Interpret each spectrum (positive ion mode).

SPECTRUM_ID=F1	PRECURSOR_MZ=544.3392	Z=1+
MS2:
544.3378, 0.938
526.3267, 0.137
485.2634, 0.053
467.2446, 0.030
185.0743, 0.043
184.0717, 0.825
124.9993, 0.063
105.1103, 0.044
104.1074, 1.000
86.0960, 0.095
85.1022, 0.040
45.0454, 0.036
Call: Tentatively the lipid LPC 20:4 (C28H50NO7P, [M+H]+). Observed at 367 s.
Annotated peaks: 544.3378: C28H51NO7P+ (precursor); 526.3267: C28H49NO6P+; 485.2634: C25H42O7P+; 184.0717: C9H12O4+•; 124.9993: C2H6O4P+; 104.1074: C5H14NO+; 86.0960: C5H12N+

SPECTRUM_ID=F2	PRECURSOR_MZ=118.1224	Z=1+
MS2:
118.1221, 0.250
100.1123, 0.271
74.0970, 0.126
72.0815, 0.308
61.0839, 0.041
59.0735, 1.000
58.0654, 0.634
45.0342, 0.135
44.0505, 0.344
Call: [M+H]+ of C6H15NO, probably N,N-Diethylethanolamine, CCN(CC)CCO. Observed at 410 s.
Annotated peaks: 118.1221: C6H16NO+ (precursor); 100.1123: C6H14N+; 74.0970: C4H12N+; 72.0815: C4H10N+; 58.0654: C3H8N+; 45.0342: C2H5O+
Candidates for C6H15NO [M+H]+, with the chance of each: N,N-Diethylethanolamine, CCN(CC)CCO, p=0.80; not listed, p=0.20

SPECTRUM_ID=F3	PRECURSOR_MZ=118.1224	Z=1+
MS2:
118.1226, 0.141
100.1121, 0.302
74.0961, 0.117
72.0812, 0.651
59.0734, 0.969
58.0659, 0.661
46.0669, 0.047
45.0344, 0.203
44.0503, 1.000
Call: [M+H]+ of C6H15NO, probably N,N-Diethylethanolamine, CCN(CC)CCO. Observed at 445 s.
Annotated peaks: 118.1226: C6H16NO+ (precursor); 100.1121: C6H14N+; 74.0961: C4H12N+; 72.0812: C4H10N+; 58.0659: C3H8N+; 45.0344: C2H5O+; 44.0503: C2H6N+
Candidates for C6H15NO [M+H]+, with the chance of each: N,N-Diethylethanolamine, CCN(CC)CCO, p=0.80; not listed, p=0.20

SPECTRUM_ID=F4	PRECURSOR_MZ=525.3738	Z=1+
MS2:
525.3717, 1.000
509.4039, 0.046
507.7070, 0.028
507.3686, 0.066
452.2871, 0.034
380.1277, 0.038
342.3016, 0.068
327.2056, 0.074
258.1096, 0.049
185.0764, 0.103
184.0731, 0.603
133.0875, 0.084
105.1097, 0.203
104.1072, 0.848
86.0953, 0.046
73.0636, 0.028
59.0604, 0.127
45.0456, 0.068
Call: Ion formula C26H55NO7P+; adduct and structure open. The selected precursor is its M+1 isotope peak. Observed at 399 s.

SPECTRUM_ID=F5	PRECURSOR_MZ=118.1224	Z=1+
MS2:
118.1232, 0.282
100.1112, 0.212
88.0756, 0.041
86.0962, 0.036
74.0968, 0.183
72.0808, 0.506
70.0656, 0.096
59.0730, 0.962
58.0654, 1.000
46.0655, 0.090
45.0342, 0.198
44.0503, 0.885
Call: [M+H]+ of C6H15NO, probably N,N-Diethylethanolamine, CCN(CC)CCO. Observed at 375 s.
Annotated peaks: 118.1232: C6H16NO+ (precursor); 100.1112: C6H14N+; 88.0756: C4H10NO+; 74.0968: C4H12N+; 72.0808: C4H10N+; 70.0656: C4H8N+; 58.0654: C3H8N+; 46.0655: C2H8N+; 45.0342: C2H5O+; 44.0503: C2H6N+
Candidates for C6H15NO [M+H]+, with the chance of each: N,N-Diethylethanolamine, CCN(CC)CCO, p=0.80; not listed, p=0.20

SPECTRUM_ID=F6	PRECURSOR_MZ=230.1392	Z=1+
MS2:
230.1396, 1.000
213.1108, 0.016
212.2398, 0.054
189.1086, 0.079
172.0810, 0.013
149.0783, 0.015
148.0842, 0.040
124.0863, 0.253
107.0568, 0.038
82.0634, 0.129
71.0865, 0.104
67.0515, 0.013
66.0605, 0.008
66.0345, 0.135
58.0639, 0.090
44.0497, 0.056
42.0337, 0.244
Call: Ion formula C12H16N5+; adduct and structure open. A better scan would help confirm this. Observed at 401 s.
Annotated peaks: 230.1396: C12H16N5+ (precursor); 124.0863: C6H10N3+; 66.0345: C4H4N+; 44.0497: C2H6N+; 42.0337: C2H4N+

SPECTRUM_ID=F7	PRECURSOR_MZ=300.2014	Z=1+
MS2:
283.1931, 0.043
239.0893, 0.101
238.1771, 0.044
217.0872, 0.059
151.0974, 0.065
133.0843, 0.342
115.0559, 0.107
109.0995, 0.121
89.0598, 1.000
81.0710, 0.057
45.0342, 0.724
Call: [M+NH4]+ of C12H26O7, probably Hexaethylene glycol, OCCOCCOCCOCCOCCOCCO. Observed at 381 s.
Annotated peaks: 89.0598: C4H9O2+; 45.0342: C2H5O+
Candidates for C12H26O7 [M+NH4]+, with the chance of each: Hexaethylene glycol, OCCOCCOCCOCCOCCOCCO, p=0.89; not listed, p=0.11

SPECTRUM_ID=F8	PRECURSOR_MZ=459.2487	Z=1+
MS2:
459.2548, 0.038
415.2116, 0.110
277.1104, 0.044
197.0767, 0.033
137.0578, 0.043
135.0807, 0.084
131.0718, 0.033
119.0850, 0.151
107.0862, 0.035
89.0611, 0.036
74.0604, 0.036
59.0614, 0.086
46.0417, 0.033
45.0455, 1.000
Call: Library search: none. Tentative formulas, best first: C25H35N2O6+ (71% of fragment height). Low-mass fragments fit 135.0807 C9H11O+, 119.0850 C9H11+. Observed at 469 s.

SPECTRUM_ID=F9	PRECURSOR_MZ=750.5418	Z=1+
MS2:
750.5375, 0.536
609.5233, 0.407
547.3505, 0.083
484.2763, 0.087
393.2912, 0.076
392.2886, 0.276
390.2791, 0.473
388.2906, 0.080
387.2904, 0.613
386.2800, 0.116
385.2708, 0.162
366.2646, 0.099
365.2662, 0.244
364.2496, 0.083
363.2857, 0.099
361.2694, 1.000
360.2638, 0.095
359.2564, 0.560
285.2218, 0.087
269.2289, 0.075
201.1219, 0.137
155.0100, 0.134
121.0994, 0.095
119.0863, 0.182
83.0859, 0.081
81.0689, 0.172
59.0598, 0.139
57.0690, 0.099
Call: Ion formula C43H77NO7P+; adduct and structure open. Observed at 414 s.
Annotated peaks: 750.5375: C43H77NO7P+ (precursor); 609.5233: C41H69O3+; 390.2791: C27H36NO+; 387.2904: C25H39O3+; 386.2800: C21H41NO3P+; 366.2646: C21H36NO4+; 365.2662: C22H37O4+; 364.2496: C21H34NO4+; 360.2638: C19H39NO3P+; 359.2564: C23H35O3+; 285.2218: C20H29O+; 155.0100: C3H8O5P+; 83.0859: C6H11+; 81.0689: C6H9+; 57.0690: C4H9+

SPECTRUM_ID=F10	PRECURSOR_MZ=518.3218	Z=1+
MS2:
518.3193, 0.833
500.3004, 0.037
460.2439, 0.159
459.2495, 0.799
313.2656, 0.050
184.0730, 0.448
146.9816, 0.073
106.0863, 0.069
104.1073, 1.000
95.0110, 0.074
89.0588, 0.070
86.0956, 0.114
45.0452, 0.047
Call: Tentatively the lipid LPC 16:0 (C24H50NO7P, [M+Na]+). Observed at 426 s.
Annotated peaks: 518.3193: C24H50NNaO7P+ (precursor); 460.2439: C20H40NNaO7P+; 459.2495: C21H41NaO7P+; 146.9816: C2H5NaO4P+; 106.0863: C4H12NO2+; 104.1073: C5H14NO+; 95.0110: C3H4NaO2+; 86.0956: C5H12N+

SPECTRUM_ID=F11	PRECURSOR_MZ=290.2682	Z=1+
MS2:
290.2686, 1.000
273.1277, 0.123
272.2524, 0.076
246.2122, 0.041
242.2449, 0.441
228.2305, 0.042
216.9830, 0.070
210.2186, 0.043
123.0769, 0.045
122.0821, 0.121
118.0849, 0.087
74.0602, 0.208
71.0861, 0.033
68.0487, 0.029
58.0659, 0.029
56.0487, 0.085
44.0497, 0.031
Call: Best ion formula, uncertain: C16H36NO3+. A better scan would help confirm this. Observed at 385 s.

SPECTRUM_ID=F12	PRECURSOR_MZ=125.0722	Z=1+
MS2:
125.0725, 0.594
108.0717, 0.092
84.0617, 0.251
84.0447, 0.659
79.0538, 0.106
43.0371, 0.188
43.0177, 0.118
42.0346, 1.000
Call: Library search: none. No formula scored well. Low-mass fragments fit 84.0447 C4H6NO+, 79.0538 C6H7+, 43.0177 C2H3O+, 42.0346 C2H4N+. Possible markers: 84.0447 (glutamate or glutamine fragment). Observed at 433 s.

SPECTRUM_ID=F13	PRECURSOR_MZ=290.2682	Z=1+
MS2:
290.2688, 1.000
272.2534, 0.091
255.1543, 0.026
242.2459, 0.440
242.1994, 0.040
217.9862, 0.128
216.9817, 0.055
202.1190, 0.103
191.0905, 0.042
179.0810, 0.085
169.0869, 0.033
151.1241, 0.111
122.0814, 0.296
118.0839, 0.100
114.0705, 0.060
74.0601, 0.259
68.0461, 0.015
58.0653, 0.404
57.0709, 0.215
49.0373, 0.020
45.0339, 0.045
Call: Ion C16H36NO3+, likely [M+H]+ of C16H35NO3; structure open. Observed at 425 s.

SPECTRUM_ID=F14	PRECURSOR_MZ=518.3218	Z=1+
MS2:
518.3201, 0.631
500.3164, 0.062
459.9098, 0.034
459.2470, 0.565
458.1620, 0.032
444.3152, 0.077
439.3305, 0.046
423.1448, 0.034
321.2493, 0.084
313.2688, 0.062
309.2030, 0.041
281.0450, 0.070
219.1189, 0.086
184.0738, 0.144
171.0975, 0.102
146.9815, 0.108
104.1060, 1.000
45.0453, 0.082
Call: Tentatively the lipid LPC 16:0 (C24H50NO7P, [M+Na]+). Observed at 387 s.
Annotated peaks: 518.3201: C24H50NNaO7P+ (precursor); 459.2470: C21H41NaO7P+; 309.2030: C16H30NaO4+; 146.9815: C2H5NaO4P+; 104.1060: C5H14NO+

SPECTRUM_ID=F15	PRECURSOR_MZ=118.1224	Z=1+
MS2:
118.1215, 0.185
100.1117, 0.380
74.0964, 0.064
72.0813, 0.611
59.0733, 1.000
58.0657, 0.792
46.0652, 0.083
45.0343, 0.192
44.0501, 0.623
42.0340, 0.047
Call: [M+H]+ of C6H15NO, probably N,N-Diethylethanolamine, CCN(CC)CCO. Likely class: Organonitrogen compounds. Observed at 479 s.
Annotated peaks: 118.1215: C6H16NO+ (precursor); 100.1117: C6H14N+; 74.0964: C4H12N+; 72.0813: C4H10N+; 58.0657: C3H8N+; 46.0652: C2H8N+; 45.0343: C2H5O+; 44.0501: C2H6N+; 42.0340: C2H4N+
Candidates for C6H15NO [M+H]+, with the chance of each: N,N-Diethylethanolamine, CCN(CC)CCO, p=0.80; not listed, p=0.20

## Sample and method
Source: Homo sapiens
MS platform: 6545 Q-TOF LC/MS
Study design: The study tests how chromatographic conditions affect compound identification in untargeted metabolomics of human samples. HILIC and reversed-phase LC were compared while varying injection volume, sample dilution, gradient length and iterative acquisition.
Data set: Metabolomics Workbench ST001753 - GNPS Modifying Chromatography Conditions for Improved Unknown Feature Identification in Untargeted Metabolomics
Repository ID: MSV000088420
